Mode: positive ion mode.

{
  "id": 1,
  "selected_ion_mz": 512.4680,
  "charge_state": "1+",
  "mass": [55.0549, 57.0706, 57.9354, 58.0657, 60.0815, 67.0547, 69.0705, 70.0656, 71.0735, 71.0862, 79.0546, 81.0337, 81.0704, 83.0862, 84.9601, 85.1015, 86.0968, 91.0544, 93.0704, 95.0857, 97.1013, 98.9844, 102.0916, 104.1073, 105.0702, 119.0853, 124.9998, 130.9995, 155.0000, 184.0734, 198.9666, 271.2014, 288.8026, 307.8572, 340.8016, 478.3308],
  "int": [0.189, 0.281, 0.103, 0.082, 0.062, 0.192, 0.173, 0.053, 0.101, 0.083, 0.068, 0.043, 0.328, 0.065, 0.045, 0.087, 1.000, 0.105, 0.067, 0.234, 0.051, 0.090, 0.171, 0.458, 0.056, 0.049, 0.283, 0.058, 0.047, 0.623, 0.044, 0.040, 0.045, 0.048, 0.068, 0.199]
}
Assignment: Fragments with one fitting formula: 105.0702 C8H9+, 104.1073 C5H14NO+, 97.1013 C7H13+, 95.0857 C7H11+, 93.0704 C7H9+, 91.0544 C7H7+, 86.0968 C5H12N+, 85.1015 C6H13+, 83.0862 C6H11+, 81.0704 C6H9+, 79.0546 C6H7+, 71.0862 C5H11+, 70.0656 C4H8N+, 69.0705 C5H9+, 67.0547 C5H7+, 60.0815 C3H10N+, 58.0657 C3H8N+, 57.0706 C4H9+, 55.0549 C4H7+. Often a marker: 104.1073 (choline); isomers are possible. RT 12.1 min.

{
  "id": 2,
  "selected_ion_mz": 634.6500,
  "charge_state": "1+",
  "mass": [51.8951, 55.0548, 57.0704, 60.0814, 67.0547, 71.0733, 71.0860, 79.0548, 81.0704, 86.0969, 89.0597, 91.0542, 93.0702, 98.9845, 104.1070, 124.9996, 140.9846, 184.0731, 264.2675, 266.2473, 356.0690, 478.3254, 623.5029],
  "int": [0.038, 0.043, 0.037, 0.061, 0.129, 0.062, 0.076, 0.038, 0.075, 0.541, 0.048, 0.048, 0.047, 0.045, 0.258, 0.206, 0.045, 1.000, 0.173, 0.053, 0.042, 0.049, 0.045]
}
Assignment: Reads as inorganic or metal-containing ion. This scan alone may not settle the call. (p = 0.78). RT 12.1 min.

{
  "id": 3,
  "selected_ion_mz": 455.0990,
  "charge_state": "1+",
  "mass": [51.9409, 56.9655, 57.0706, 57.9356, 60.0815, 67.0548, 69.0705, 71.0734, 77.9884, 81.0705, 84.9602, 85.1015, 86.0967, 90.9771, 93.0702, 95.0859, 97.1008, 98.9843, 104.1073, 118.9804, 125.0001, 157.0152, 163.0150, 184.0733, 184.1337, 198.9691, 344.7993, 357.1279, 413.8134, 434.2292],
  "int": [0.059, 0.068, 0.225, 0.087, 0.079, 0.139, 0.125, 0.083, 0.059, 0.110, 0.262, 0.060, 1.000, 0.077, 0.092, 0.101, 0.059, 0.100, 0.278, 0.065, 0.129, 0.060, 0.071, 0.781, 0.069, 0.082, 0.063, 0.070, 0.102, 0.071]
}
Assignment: Reads as inorganic or metal-containing ion. This scan alone may not settle the call. (p = 0.78). RT 12.1 min.

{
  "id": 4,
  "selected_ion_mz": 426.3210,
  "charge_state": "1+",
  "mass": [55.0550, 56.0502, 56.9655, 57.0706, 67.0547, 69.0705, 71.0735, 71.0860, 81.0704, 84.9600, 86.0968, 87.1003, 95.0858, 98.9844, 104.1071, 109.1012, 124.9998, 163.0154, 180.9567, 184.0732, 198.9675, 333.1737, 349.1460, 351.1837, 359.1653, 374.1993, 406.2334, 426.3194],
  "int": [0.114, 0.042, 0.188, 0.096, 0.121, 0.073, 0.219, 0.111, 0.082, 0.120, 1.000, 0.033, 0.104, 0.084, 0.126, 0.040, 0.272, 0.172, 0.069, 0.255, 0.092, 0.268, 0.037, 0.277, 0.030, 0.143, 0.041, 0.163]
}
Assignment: Fragments with one fitting formula: 104.1071 C5H14NO+, 95.0858 C7H11+, 86.0968 C5H12N+, 81.0704 C6H9+, 71.0860 C5H11+, 69.0705 C5H9+, 67.0547 C5H7+, 57.0706 C4H9+, 55.0550 C4H7+. RT 12.2 min.

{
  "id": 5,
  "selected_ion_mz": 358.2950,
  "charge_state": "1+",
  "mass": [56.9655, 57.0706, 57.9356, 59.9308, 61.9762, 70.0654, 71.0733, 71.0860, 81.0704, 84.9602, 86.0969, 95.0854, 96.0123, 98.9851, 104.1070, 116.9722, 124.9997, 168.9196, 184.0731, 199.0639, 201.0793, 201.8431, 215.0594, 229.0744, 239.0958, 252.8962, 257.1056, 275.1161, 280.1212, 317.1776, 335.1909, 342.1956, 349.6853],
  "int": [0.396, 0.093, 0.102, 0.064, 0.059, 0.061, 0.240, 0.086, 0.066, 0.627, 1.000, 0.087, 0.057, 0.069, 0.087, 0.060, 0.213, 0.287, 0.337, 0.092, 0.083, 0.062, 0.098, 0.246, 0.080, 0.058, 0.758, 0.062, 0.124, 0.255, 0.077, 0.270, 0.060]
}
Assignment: Fragments with one fitting formula: 104.1070 C5H14NO+, 86.0969 C5H12N+, 81.0704 C6H9+, 71.0860 C5H11+, 70.0654 C4H8N+, 57.0706 C4H9+. RT 12.2 min.

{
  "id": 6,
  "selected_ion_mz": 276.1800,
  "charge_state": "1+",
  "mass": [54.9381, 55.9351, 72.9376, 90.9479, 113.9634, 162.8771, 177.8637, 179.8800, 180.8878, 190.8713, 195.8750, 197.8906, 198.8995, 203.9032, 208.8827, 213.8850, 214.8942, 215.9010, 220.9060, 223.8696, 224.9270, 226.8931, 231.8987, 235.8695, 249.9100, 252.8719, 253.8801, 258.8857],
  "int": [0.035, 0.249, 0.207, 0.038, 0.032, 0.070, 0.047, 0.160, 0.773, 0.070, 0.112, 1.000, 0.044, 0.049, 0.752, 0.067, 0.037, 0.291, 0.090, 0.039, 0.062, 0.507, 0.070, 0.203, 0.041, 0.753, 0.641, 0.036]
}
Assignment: Reads as inorganic or metal-containing ion. (p = 0.80). RT 12.5 min.

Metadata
Mass spectrometer: Q Exactive
Preparation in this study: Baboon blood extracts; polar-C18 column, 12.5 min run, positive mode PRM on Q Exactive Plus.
Run details: run type: pooled QC; method: polar-C18, positive PRM, Q Exactive Plus
Study: Massive UTEP BB Pos PRM 04192019
Repository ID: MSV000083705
